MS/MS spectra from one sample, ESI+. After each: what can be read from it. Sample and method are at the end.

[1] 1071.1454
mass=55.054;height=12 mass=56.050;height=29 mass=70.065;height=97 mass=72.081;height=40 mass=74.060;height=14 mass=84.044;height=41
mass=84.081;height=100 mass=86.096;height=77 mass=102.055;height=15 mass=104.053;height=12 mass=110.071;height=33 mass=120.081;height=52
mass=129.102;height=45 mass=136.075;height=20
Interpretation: Fragments with one fitting formula: 86.096 C5H12N+, 84.081 C5H10N+, 70.065 C4H8N+. Eluted at 5.3 min.

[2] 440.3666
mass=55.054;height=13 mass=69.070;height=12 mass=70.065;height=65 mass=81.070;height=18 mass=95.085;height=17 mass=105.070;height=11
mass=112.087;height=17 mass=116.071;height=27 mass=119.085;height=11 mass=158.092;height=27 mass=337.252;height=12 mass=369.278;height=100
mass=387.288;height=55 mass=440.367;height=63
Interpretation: Fragments with one fitting formula: 158.092 C6H12N3O2+, 116.071 C5H10NO2+, 70.065 C4H8N+. Eluted at 6.9 min.

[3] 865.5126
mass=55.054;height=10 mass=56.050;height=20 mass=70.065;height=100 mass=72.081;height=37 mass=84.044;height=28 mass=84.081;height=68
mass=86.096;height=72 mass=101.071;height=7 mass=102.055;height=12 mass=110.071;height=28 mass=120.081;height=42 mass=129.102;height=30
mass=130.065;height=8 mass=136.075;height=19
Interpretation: Fragments with one fitting formula: 86.096 C5H12N+, 84.081 C5H10N+, 70.065 C4H8N+. Eluted at 5.3 min.

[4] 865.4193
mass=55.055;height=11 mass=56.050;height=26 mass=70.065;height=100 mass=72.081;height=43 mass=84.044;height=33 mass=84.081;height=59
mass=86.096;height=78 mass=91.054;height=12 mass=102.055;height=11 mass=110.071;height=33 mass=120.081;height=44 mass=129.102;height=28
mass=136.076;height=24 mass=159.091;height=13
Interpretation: Fragments with one fitting formula: 86.096 C5H12N+, 84.081 C5H10N+, 70.065 C4H8N+. Eluted at 5.3 min.

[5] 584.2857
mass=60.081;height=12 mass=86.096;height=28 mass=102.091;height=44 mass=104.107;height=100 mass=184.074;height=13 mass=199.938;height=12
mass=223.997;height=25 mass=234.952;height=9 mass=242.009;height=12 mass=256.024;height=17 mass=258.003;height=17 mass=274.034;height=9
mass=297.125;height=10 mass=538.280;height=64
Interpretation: Ranked ion formulas (unconfirmed): C27H47NNaO9S+, score 0.17. Losses from the precursor: CH2O2 to 538.280. Fragments with one fitting formula: 104.107 C5H14NO+, 102.091 C5H12NO+, 86.096 C5H12N+. Eluted at 7.8 min.

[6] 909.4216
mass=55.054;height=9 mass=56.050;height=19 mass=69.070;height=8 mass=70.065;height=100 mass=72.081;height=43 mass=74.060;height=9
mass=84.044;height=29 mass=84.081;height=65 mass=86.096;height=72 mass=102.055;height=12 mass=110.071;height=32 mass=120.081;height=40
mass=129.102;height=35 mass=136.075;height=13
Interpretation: Fragments with one fitting formula: 86.096 C5H12N+, 84.081 C5H10N+, 70.065 C4H8N+. Eluted at 5.3 min.

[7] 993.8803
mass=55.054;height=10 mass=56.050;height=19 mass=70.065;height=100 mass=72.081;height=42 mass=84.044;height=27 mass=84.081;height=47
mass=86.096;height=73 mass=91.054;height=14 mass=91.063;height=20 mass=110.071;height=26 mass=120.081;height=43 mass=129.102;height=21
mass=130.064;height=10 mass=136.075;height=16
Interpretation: Fragments with one fitting formula: 86.096 C5H12N+, 84.081 C5H10N+, 70.065 C4H8N+. Eluted at 5.4 min.

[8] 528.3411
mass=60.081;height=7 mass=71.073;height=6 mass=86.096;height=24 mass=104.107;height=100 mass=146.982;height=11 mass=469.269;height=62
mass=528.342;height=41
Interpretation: Likely the lipid LPC O-18:2 (C26H52NO6P, [M+Na]+). Eluted at 7.5 min.

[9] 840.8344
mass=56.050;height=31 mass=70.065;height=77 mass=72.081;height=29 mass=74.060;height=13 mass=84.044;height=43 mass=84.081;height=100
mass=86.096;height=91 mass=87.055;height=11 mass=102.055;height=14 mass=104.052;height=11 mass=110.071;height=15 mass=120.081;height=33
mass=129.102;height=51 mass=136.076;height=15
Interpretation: Fragments with one fitting formula: 86.096 C5H12N+, 84.081 C5H10N+, 70.065 C4H8N+. Eluted at 5.4 min.

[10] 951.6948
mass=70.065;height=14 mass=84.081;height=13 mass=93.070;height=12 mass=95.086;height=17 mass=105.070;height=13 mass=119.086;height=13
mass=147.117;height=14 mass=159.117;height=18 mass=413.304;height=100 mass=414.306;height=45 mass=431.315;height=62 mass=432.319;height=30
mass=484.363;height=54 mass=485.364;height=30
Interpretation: Fragments with one fitting formula: 159.117 C12H15+, 95.086 C7H11+, 70.065 C4H8N+. Eluted at 6.2 min.

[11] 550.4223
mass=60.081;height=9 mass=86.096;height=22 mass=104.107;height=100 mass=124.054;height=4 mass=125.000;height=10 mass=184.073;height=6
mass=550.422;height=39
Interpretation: Fragments: 125.000 C2H6O4P+, 104.107 C5H14NO+, 86.096 C5H12N+, 60.081 C3H10N+. Likely the lipid LPC O-21:1 (C29H60NO6P, [M+H]+). Eluted at 8.7 min.

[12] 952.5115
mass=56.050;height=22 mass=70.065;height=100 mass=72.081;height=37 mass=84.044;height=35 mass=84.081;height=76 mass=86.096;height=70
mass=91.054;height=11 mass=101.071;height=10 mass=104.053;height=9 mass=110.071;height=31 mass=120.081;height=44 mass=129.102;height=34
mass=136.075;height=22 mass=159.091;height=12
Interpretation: Fragments with one fitting formula: 86.096 C5H12N+, 84.081 C5H10N+, 70.065 C4H8N+. Eluted at 5.4 min.

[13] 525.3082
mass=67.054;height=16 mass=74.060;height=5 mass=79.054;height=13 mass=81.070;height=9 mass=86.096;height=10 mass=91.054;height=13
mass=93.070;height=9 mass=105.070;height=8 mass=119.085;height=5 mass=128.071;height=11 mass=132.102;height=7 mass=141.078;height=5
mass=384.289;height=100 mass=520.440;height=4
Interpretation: Ranked ion formulas (unconfirmed): C27H46N2O6P+, score 0.59. If right, neutral C27H45N2O6P, [M+H]+. Losses from the precursor: C2H8NO4P to 384.289. Fragments with one fitting formula: 91.054 C7H7+, 79.054 C6H7+, 67.054 C5H7+. Eluted at 6.9 min.

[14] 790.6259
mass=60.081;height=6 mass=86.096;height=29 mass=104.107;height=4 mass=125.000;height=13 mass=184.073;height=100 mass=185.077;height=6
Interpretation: Fragments with one fitting formula: 86.096 C5H12N+, 60.081 C3H10N+. Eluted at 9.0 min.

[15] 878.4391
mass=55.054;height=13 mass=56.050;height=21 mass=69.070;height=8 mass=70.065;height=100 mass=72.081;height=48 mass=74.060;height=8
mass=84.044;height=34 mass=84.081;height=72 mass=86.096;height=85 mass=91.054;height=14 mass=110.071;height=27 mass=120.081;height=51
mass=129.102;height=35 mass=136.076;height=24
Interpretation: Fragments with one fitting formula: 86.096 C5H12N+, 84.081 C5H10N+, 70.065 C4H8N+. Eluted at 5.3 min.

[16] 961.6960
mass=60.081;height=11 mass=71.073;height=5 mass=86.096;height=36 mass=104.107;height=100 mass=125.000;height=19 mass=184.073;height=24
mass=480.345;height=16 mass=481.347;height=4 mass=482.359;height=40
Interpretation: Fragments with one fitting formula: 104.107 C5H14NO+, 86.096 C5H12N+, 60.081 C3H10N+. Eluted at 7.8 min.

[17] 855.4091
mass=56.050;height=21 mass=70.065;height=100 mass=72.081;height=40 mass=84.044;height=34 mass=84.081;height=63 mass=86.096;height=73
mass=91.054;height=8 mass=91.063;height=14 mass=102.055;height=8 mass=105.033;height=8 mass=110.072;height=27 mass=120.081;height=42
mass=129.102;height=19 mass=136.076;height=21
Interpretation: Fragments with one fitting formula: 86.096 C5H12N+, 84.081 C5H10N+, 70.065 C4H8N+. Eluted at 5.4 min.

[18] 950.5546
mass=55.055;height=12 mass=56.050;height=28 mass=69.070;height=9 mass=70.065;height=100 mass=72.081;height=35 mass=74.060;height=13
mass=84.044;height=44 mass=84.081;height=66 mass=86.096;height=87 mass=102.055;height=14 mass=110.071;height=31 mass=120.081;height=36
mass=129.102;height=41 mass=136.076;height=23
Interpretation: Fragments with one fitting formula: 86.096 C5H12N+, 84.081 C5H10N+, 70.065 C4H8N+. Eluted at 5.4 min.

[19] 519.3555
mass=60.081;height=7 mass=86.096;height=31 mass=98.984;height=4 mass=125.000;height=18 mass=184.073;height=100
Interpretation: Assigned ions: 184.073 C5H15NO4P+, 125.000 C2H6O4P+, 86.096 C5H12N+, 60.081 C3H10N+. Likely the lipid SM 21:2;O2 (C26H51N2O6P, [M+H]+). Eluted at 6.9 min.

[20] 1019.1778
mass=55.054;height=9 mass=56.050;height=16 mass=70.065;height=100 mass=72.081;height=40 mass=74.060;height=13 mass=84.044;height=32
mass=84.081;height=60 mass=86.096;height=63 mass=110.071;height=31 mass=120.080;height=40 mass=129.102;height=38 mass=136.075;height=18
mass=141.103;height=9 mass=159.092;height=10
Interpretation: Fragments with one fitting formula: 86.096 C5H12N+, 84.081 C5H10N+, 70.065 C4H8N+. Eluted at 5.4 min.

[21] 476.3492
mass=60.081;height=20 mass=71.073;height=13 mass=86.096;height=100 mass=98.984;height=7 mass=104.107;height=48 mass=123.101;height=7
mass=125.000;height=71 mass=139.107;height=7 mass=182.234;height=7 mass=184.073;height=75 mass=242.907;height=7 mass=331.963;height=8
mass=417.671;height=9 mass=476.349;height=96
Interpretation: Peaks explained: 184.073 C5H15NO4P+, 125.000 C2H6O4P+, 104.107 C5H14NO+, 98.984 H4O4P+, 86.096 C5H12N+, 60.081 C3H10N+. Tentative composition C25H51NO5P+. Eluted at 7.2 min.

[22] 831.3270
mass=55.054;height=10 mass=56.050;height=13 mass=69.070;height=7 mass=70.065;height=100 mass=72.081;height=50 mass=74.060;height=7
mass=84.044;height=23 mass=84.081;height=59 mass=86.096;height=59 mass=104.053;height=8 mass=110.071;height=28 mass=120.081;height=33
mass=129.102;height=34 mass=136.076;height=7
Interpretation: Fragments with one fitting formula: 86.096 C5H12N+, 84.081 C5H10N+, 70.065 C4H8N+. Eluted at 5.3 min.

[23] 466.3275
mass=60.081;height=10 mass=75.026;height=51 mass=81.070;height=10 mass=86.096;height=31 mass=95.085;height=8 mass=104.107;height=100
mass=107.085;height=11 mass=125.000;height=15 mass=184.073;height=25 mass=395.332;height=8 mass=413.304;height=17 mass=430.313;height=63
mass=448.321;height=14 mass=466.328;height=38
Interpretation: A weak lead: LPC O-15:1, C23H48NO6P, [M+H]+. This scan alone may not settle the call. Eluted at 7.1 min.

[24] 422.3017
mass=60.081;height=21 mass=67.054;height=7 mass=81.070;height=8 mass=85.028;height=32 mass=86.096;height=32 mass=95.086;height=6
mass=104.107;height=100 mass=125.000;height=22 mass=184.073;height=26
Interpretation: Fragment formulas: 104.107 C5H14NO+, 86.096 C5H12N+, 85.028 C4H5O2+. Tentative composition C21H45NO5P+. Eluted at 6.7 min.
Candidates for C21H45NO5P [M]+, with the chance of each: 0.10 CCCCCCCCCCCCCCCC(=O)OP(=O)(O)OCC[N+](C)(C)C; 0.90 something else

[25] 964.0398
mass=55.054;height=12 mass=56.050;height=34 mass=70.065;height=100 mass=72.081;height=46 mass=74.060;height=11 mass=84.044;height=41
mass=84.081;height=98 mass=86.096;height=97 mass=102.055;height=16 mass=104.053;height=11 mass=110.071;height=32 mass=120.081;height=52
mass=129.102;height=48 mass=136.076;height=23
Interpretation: Fragments with one fitting formula: 86.096 C5H12N+, 84.081 C5H10N+, 70.065 C4H8N+. Eluted at 5.3 min.

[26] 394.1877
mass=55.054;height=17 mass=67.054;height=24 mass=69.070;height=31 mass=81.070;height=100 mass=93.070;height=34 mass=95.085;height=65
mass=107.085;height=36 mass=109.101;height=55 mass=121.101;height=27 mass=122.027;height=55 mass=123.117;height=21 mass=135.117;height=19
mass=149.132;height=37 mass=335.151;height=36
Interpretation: Ranked ion formulas (unconfirmed): C17H32NO7S+, score 0.55. Under C17H32NO7S+: main product ions: 122.027 C3H8NO2S+, 109.101 C8H13+, 95.085 C7H11+, 81.070 C6H9+. Eluted at 7.3 min.

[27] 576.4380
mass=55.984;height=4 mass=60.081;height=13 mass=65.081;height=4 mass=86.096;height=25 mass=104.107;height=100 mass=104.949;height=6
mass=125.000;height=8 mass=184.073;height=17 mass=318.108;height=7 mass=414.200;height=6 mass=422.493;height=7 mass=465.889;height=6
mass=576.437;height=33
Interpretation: C31H63NO6P+; most likely C31H62NO6P as [M+H]+. No structure assigned. Class: Glycerophospholipids. Eluted at 8.8 min.
Candidates for C31H62NO6P [M+H]+, with the chance of each: 0.28 CCCCCCCCCCCC(=O)C(COP(=O)([O-])OCC[N+](C)(C)C)C(=O)CCCCCCCCCCC; 0.08 CCCCCCCCCCCCCCCCCCC1(C(=O)OCC)CCCC1OP(=O)([O-])OCC[N+](C)(C)C; 0.64 something else

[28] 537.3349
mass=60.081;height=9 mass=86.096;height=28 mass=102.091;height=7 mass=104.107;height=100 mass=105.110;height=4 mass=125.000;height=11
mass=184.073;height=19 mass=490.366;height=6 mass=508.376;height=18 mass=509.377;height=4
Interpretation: A weak lead: LPC 18:2;O, C26H50NO8P, [M+H]+. What was isolated is the M+1 isotope of that ion. Eluted at 7.9 min.

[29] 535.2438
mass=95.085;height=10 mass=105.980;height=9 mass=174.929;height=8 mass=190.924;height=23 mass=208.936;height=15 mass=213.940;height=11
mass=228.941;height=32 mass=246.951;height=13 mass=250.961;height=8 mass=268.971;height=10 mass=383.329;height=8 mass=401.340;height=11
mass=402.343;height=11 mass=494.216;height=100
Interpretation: Fragments with one fitting formula: 95.085 C7H11+. Eluted at 7.7 min.

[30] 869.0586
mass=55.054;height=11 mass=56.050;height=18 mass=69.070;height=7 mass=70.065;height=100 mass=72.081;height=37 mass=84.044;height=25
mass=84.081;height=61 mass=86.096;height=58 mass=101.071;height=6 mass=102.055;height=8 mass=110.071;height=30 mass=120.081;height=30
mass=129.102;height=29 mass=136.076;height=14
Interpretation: Fragments with one fitting formula: 86.096 C5H12N+, 84.081 C5H10N+, 70.065 C4H8N+. Eluted at 5.3 min.

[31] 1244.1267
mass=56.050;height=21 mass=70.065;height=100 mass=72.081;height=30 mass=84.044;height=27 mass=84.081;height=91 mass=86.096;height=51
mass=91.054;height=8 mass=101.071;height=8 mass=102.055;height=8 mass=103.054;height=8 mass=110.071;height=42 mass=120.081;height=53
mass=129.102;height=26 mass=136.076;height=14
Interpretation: Fragments with one fitting formula: 120.081 C8H10N+, 84.081 C5H10N+, 70.065 C4H8N+. Eluted at 5.3 min.

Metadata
Species: Mus musculus
Instrument: Q Exactive
Material: ileum
Extract: 70% methanol
Project: BAAT knockout mouse metabolome
Repository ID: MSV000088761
